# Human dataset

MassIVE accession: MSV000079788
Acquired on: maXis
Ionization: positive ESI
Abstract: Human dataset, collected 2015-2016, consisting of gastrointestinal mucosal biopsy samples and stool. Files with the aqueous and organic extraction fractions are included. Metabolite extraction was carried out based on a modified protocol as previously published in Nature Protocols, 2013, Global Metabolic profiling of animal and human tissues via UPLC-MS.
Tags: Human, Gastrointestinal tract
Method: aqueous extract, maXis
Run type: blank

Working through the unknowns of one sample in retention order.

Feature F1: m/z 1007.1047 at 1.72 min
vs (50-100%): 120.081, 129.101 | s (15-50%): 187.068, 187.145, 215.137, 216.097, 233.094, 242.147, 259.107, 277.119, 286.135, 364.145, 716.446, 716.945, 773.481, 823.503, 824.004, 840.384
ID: No confident match or formula.

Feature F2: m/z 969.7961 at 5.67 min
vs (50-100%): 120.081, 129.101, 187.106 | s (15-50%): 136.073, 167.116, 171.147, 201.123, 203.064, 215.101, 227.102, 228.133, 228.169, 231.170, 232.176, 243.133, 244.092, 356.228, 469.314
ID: Unknown.

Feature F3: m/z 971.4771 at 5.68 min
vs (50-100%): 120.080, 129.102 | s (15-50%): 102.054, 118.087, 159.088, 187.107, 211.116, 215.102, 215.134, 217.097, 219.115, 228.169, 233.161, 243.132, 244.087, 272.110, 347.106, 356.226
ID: No confident match or formula.

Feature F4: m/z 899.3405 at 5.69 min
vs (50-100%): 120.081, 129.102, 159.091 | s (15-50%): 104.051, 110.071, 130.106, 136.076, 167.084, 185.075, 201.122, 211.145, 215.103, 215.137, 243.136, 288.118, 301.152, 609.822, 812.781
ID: No confident match or formula.

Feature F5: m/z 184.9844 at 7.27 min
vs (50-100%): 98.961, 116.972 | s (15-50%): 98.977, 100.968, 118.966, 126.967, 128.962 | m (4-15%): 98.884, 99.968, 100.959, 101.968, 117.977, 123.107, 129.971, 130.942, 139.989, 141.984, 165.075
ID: Reads as inorganic or metal-containing ion. (p = 0.80)

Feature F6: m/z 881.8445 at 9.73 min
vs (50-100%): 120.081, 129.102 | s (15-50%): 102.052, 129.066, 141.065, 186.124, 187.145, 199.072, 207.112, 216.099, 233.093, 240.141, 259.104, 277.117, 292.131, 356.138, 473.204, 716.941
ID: No confident match or formula.

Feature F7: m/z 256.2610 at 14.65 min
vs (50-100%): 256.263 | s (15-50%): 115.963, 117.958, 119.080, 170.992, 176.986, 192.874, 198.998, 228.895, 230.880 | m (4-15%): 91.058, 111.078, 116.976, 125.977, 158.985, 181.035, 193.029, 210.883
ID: Not annotated.

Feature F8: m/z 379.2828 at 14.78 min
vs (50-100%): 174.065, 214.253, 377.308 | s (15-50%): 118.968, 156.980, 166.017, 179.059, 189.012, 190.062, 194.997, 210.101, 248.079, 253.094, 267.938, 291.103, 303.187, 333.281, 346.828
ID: Tentative composition C23H39O4+. Some main peaks are unassigned, so the spectrum may be mixed.

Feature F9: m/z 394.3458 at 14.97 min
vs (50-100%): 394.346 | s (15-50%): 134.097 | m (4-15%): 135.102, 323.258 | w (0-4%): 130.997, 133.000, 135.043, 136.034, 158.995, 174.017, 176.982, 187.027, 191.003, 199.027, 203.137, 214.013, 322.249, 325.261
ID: Tentatively DODPA, CC(C)(C)CC(C)(C)c1ccc(Nc2ccc(C(C)(C)CC(C)(C)C)cc2)cc1 or a related isomer (C28H43N, [M+H]+).
